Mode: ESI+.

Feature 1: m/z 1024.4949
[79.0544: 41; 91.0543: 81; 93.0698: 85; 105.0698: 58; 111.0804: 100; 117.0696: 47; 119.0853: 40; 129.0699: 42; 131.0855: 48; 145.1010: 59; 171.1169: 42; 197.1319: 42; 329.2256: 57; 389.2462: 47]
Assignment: Fragments with one fitting formula: 171.1169 C13H15+, 145.1010 C11H13+, 131.0855 C10H11+, 129.0699 C10H9+, 119.0853 C9H11+, 117.0696 C9H9+, 111.0804 C7H11O+, 105.0698 C8H9+, 93.0698 C7H9+, 91.0543 C7H7+, 79.0544 C6H7+. Formula: undetermined. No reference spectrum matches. Retention time: 342 s.

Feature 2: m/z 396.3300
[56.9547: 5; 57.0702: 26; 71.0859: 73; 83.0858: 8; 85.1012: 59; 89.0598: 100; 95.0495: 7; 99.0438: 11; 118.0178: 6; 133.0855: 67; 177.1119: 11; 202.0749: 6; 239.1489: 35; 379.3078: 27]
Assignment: Tentatively 2-[2-[2-[2-(2-decoxyethoxy)ethoxy]ethoxy]ethoxy]ethanol, CCCCCCCCCCOCCOCCOCCOCCOCCO or a related isomer (C20H42O6, [M+NH4]+). Estimated probability 0.51. Retention time: 356 s.
Structure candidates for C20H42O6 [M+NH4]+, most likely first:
2-[2-[2-[2-(2-decoxyethoxy)ethoxy]ethoxy]ethoxy]ethanol, CCCCCCCCCCOCCOCCOCCOCCOCCO: 0.51
CCCCC(C)CCCCOCCOCCOCCOCCOCCO: 0.06
CCCCCCC(C)CCOCCOCCOCCOCCOCCO: 0.05
CC(C)CCCCCCCOCCOCCOCCOCCOCCO: 0.04
CCCCCC(C)CCCOCCOCCOCCOCCOCCO: 0.04
none of these: 0.30
Peak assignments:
239.1489: C10H23O6+
177.1119: C8H17O4+
133.0855: C6H13O3+
99.0438: C5H7O2+
95.0495: C6H7O+
89.0598: C4H9O2+
85.1012: C6H13+
83.0858: C6H11+
71.0859: C5H11+
57.0702: C4H9+

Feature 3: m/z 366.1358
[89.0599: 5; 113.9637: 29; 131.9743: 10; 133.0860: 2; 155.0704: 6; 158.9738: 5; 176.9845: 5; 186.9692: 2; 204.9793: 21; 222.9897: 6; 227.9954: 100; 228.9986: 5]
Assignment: Fragments with one fitting formula: 155.0704 C8H11O3+, 89.0599 C4H9O2+. Formula: undetermined. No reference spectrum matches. Retention time: 363 s.

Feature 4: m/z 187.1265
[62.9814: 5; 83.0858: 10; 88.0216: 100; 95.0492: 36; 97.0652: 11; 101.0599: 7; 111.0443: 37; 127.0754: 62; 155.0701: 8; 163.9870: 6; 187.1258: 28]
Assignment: The ion is C9H19N2S+. This scan alone may not settle the call. Retention time: 390 s.

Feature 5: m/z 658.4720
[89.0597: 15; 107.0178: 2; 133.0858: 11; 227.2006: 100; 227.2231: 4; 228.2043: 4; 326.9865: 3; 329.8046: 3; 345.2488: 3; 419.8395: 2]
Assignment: Likely CCCCCCCCCCCC(=O)OCCOCCOCCOCCOCCOCCOCCOCCOCCOCCO or a close isomer (C32H64O12, [M+NH4]+). Estimated probability 0.75. Retention time: 403 s.
Structure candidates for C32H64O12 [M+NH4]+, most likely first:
CCCCCCCCCCCC(=O)OCCOCCOCCOCCOCCOCCOCCOCCOCCOCCO: 0.75
none of these: 0.25
Peak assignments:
227.2006: C14H27O2+
133.0858: C6H13O3+
89.0597: C4H9O2+

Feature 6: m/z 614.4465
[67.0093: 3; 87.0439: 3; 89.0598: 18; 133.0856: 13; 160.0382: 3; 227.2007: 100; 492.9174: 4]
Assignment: Likely CCCCCCCCCCCC(=O)OCCOCCOCCOCCOCCOCCOCCOCCOCCO or a close isomer (C30H60O11, [M+NH4]+). Estimated probability 0.72. Retention time: 405 s.
Structure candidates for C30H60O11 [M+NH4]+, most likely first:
CCCCCCCCCCCC(=O)OCCOCCOCCOCCOCCOCCOCCOCCOCCO: 0.72
none of these: 0.28
Peak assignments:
227.2007: C14H27O2+
133.0856: C6H13O3+
89.0598: C4H9O2+

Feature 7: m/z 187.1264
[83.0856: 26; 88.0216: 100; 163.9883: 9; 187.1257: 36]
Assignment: Ion C9H19N2S+, likely [M+H]+ of C9H18N2S; structure open. Estimated probability 0.89. Retention time: 451 s.
Structure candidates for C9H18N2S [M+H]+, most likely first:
3-cyclohexyl-1,1-dimethylthiourea, CN(C)C(=S)NC1CCCCC1: 0.28
N,4-diethyl-4-methyl-1,3-thiazinan-2-imine, CCN=C1NC(C)(CC)CCS1: 0.03
none of these: 0.69
Peak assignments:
187.1257: C9H19N2S+ (precursor)
88.0216: C3H6NS+
83.0856: C6H11+

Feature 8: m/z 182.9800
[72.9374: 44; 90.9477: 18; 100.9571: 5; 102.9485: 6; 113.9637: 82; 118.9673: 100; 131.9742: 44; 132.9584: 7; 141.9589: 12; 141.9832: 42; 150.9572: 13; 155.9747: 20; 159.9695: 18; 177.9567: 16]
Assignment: Likely inorganic or metal-containing ion. Estimated probability 0.80. Retention time: 452 s.

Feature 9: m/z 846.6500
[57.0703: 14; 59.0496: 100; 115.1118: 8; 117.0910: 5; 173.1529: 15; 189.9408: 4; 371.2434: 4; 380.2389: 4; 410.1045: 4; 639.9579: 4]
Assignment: Fragments with one fitting formula: 115.1118 C7H15O+, 59.0496 C3H7O+, 57.0703 C4H9+. Formula: undetermined. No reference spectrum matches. Retention time: 489 s.

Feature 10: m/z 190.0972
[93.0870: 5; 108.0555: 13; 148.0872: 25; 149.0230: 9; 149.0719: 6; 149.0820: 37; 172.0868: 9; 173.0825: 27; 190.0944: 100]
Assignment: Neutral losses: H2O to 172.0868, C2H2O to 148.0872. Fragments with one fitting formula: 172.0868 C10H10N3+, 149.0820 C7H9N4+, 148.0872 C8H10N3+, 108.0555 C5H6N3+. Formula: undetermined. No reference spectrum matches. Retention time: 494 s.

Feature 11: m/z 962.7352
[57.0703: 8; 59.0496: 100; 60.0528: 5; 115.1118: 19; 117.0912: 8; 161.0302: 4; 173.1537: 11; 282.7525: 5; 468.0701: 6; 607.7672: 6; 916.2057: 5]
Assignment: Fragments with one fitting formula: 173.1537 C10H21O2+, 117.0912 C6H13O2+, 115.1118 C7H15O+, 59.0496 C3H7O+, 57.0703 C4H9+. Formula: undetermined. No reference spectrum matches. Retention time: 518 s.

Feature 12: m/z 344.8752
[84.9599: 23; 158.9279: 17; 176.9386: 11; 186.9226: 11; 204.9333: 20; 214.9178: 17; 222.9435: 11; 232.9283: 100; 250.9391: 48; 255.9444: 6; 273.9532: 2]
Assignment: Likely inorganic or metal-containing ion. Estimated probability 0.80. Retention time: 720 s.

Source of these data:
Organism or sample type: Homo sapiens
Mass spectrometer: Q Exactive
Preparation in this study: Saliva dried, resuspended in 80% methanol-20% water, diluted 5x, injected in 50% MeOH; C18 reverse-phase UHPLC, Thermo Q Exactive, positive ESI, data-dependent MS/MS.
Run details: extract: 80% methanol; material: saliva; time: 19:00 h
Dataset: SEED - Saliva Dataset
Repository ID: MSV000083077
